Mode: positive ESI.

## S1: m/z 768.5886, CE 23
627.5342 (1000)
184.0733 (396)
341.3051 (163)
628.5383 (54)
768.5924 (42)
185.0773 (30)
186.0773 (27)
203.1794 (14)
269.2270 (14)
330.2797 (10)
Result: Best ion formula, uncertain: C44H83NO7P+. Class: Glycerophospholipids. A better scan would help confirm this. The spectrum may be mixed. Retention time: 7.7 min.
Annotated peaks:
- 184.0733 C5H15NO4P+
- 341.3051 C21H41O3+
- 627.5342 C41H71O4+ (C3H12NO3P lost)
- 768.5924 precursor

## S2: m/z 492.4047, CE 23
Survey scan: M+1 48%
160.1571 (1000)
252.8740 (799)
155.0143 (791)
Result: Best ion formula, uncertain: C30H54NO4+. A better scan would help confirm this. Much of the strong signal is not assigned to this ion. Retention time: 7.2 min.

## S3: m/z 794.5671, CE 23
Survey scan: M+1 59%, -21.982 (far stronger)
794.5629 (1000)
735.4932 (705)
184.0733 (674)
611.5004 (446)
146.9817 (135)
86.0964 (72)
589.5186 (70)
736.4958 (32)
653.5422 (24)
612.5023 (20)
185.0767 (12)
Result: Best ion formula, uncertain: C43H82NNaO8P+. Class: Glycerophospholipids. Retention time: 7.4 min.
Annotated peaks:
- 86.0964 C5H12N+
- 146.9817 C2H5NaO4P+
- 589.5186 C38H69O4+
- 735.4932 C40H73NaO8P+ (C3H9N lost)
- 794.5629 precursor

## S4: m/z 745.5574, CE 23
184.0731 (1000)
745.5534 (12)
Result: Best ion formula, uncertain: C41H79NO8P+. The spectrum may be mixed. Retention time: 7.4 min.

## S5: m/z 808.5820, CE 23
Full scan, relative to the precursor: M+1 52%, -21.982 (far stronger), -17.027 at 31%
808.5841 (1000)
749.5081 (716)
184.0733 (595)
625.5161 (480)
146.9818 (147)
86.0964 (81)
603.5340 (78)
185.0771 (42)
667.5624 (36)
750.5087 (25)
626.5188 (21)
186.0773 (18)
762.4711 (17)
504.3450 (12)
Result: Best ion formula, uncertain: C44H84NNaO8P+. Class: Glycerophospholipids. A better scan would help confirm this. Retention time: 7.8 min.
Annotated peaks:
- 86.0964 C5H12N+
- 146.9818 C2H5NaO4P+
- 603.5340 C39H71O4+
- 667.5624 C42H76NaO4+ (C2H8NO4P lost)
- 749.5081 C41H75NaO8P+ (C3H9N lost)
- 808.5841 precursor

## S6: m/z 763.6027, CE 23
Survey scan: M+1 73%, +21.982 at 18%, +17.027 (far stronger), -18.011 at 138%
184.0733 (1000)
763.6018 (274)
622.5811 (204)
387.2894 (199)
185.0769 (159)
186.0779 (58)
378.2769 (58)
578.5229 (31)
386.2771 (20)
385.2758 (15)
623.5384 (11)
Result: Best ion formula, uncertain: C42H85NO8P+. Class: Glycerophospholipids. The selected precursor is its M+1 isotope peak. Retention time: 7.8 min.

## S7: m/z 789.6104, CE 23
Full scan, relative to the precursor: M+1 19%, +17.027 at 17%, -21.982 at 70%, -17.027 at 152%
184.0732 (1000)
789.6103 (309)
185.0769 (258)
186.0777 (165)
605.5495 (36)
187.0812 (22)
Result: Best ion formula, uncertain: C43H86N2O8P+. Another ion of the same compound would help confirm this. Retention time: 7.7 min.
Annotated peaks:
- 184.0732 C5H15NO4P+
- 789.6103 precursor

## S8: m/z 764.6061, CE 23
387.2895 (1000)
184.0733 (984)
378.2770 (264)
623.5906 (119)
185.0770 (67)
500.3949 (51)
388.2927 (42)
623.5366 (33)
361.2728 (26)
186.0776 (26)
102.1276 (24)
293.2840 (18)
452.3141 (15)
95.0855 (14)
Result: Best ion formula, uncertain: C42H85NO8P+. The selected precursor is its M+2 isotope peak. The spectrum may be mixed. Retention time: 7.8 min.

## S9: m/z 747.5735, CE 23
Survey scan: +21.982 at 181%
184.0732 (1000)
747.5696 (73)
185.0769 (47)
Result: Lipid PC 33:1 (C41H80NO8P, [M+H]+); chains and positions are not fixed. The selected precursor is its M+1 isotope peak. Retention time: 7.7 min.

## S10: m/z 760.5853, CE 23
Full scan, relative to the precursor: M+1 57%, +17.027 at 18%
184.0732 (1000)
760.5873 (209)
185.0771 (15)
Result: Likely formula C42H82NO8P ([M+H]+, ion C42H83NO8P+). Class: Glycerophospholipids. Retention time: 8.0 min.
Annotated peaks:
- 184.0732 C5H15NO4P+
- 760.5873 precursor

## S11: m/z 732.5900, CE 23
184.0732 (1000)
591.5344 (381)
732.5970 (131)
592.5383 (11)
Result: Likely the lipid PC O-33:1 (C41H82NO7P, [M+H]+). The spectrum may be mixed. Retention time: 7.8 min.
Annotated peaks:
- 184.0732 C5H15NO4P+
- 591.5344 C38H71O4+ (C3H12NO3P lost)
- 732.5970 precursor

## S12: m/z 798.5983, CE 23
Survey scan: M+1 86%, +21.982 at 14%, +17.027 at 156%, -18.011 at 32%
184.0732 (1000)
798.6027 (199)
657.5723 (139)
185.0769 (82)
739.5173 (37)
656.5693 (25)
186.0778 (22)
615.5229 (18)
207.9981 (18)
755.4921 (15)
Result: Best ion formula, uncertain: C45H85NO8P+. Class: Glycerophospholipids. A better scan would help confirm this. Retention time: 8.0 min.
Annotated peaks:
- 184.0732 C5H15NO4P+
- 798.6027 precursor

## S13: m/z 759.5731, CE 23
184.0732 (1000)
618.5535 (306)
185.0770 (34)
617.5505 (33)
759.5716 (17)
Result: The ion is C42H81NO8P+. Class: Glycerophospholipids. The selected precursor is its M+1 isotope peak. The spectrum may be mixed. Retention time: 7.8 min.

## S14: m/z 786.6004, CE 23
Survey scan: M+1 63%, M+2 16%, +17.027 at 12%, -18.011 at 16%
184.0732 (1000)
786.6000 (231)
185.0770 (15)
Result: Best ion formula, uncertain: C44H85NO8P+. Class: Glycerophospholipids. Retention time: 7.5 min.
Annotated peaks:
- 184.0732 C5H15NO4P+
- 786.6000 precursor

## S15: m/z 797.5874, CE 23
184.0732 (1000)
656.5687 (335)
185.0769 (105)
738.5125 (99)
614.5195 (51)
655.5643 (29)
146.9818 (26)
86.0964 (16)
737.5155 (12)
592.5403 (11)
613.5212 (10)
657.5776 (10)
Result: The ion is C45H83NO8P+. Class: Glycerophospholipids. The selected precursor is its M+1 isotope peak. The spectrum may be mixed. Retention time: 8.0 min.

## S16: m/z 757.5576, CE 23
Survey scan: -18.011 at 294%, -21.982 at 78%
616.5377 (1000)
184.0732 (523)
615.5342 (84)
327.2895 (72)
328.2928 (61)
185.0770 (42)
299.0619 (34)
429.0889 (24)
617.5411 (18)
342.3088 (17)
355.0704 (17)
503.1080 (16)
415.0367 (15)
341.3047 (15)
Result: The ion is C42H79NO8P+. The selected precursor is its M+1 isotope peak. Retention time: 7.7 min.

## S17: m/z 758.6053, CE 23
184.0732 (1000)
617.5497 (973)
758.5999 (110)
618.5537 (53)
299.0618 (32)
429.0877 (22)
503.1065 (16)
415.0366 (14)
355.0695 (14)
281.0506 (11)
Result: Likely formula C43H84NO7P ([M+H]+, ion C43H85NO7P+). Class: Glycerophospholipids. The spectrum may be mixed. Retention time: 7.9 min.
Annotated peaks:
- 184.0732 C5H15NO4P+
- 617.5497 C40H73O4+ (C3H12NO3P lost)
- 758.5999 precursor

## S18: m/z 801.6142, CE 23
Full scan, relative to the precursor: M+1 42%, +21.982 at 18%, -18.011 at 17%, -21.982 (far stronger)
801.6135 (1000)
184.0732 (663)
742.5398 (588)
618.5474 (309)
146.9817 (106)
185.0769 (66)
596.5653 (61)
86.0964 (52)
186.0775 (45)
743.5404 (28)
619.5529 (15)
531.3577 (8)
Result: Mass differences fit C3H9N to 742.5398. No confident formula. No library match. Retention time: 7.7 min.

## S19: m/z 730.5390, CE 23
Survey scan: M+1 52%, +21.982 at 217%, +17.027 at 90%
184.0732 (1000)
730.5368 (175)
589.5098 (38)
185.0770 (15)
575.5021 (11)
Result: Likely formula C40H76NO8P ([M+H]+, ion C40H77NO8P+). Class: Glycerophospholipids. Retention time: 7.1 min.
Annotated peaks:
- 184.0732 C5H15NO4P+
- 730.5368 precursor

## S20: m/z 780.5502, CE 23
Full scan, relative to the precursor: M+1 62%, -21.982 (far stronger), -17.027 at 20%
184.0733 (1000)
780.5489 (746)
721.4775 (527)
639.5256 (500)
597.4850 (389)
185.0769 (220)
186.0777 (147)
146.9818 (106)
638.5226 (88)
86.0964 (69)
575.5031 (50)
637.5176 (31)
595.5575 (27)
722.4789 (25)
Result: Best ion formula, uncertain: C42H80NNaO8P+. Class: Glycerophospholipids. Retention time: 7.3 min.
Annotated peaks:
- 86.0964 C5H12N+
- 146.9818 C2H5NaO4P+
- 575.5031 C37H67O4+
- 638.5226 C36H74NNaO4P+ (C6H6O4 lost)
- 721.4775 C39H71NaO8P+ (C3H9N lost)
- 780.5489 precursor

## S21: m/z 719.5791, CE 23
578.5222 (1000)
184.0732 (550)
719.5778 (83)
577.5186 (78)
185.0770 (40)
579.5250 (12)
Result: The ion is C40H81NO7P+. The selected precursor is its M+1 isotope peak. The spectrum may be mixed. Retention time: 7.5 min.

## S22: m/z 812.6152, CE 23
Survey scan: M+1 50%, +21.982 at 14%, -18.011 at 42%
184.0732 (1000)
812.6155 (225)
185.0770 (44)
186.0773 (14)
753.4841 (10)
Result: Best ion formula, uncertain: C46H87NO8P+. Retention time: 7.7 min.
Annotated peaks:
- 184.0732 C5H15NO4P+
- 812.6155 precursor

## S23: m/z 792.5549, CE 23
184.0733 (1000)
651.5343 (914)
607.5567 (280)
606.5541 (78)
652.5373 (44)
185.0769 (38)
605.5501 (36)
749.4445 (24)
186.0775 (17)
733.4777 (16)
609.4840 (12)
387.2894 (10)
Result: Best ion formula, uncertain: C45H79NO8P+. Class: Glycerophospholipids. A better scan would help confirm this. The spectrum may be mixed. Retention time: 7.4 min.
Annotated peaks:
- 184.0733 C5H15NO4P+
- 651.5343 C43H71O4+ (C2H8NO4P lost)

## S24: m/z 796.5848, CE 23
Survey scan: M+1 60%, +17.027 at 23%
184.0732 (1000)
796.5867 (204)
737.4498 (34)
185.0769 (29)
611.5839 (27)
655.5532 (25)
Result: Best ion formula, uncertain: C45H83NO8P+. Class: Glycerophospholipids. Retention time: 7.2 min.
Annotated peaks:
- 184.0732 C5H15NO4P+
- 796.5867 precursor

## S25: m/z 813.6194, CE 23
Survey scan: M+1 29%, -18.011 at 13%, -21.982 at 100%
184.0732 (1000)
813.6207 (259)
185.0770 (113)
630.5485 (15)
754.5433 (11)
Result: Lipid PC 38:3 (C46H86NO8P, [M+H]+); chains and positions are not fixed. The selected precursor is its M+1 isotope peak. Retention time: 7.8 min.

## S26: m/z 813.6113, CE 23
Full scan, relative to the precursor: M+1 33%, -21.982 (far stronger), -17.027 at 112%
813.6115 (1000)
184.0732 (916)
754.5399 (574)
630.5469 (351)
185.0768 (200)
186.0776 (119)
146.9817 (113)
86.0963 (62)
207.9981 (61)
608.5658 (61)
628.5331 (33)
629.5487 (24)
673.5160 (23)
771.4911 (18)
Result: Best ion formula, uncertain: C45H86N2O8P+. Retention time: 7.6 min.
Annotated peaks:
- 86.0963 C5H12N+
- 184.0732 C5H15NO4P+
- 630.5469 C40H72NO4+ (C5H14NO4P lost)
- 754.5399 C42H77NO8P+ (C3H9N lost)
- 813.6115 precursor

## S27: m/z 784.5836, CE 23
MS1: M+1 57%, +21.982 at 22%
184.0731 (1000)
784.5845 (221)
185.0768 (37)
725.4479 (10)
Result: Best ion formula, uncertain: C44H83NO8P+. Retention time: 7.2 min.
Annotated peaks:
- 184.0731 C5H15NO4P+
- 784.5845 precursor

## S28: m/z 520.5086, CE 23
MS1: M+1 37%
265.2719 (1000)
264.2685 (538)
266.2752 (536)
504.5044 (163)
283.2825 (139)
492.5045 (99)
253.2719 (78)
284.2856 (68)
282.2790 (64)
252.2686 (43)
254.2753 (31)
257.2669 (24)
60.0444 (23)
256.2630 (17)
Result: The ion is C34H66NO2+. Much of the strong signal is not assigned to this ion. Retention time: 7.4 min.

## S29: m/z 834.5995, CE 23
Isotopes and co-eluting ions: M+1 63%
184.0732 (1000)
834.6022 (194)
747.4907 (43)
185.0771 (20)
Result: Likely formula C48H84NO8P ([M+H]+, ion C48H85NO8P+). Retention time: 7.3 min.
Annotated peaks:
- 184.0732 C5H15NO4P+
- 834.6022 precursor

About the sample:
Organism: Homo sapiens
MS platform: Thermo Orbitrap Exploris 240
Sample: time: 48 hours post infection; material: cultured fibroblast cells; treatment: HCMV infection (TB40/E-GFP); strain: HFF-hTERT fibroblasts; chromatography: Reversed phase; Phenomenex Kinetex C18 (100 x 2.1mm,2.6um)
Data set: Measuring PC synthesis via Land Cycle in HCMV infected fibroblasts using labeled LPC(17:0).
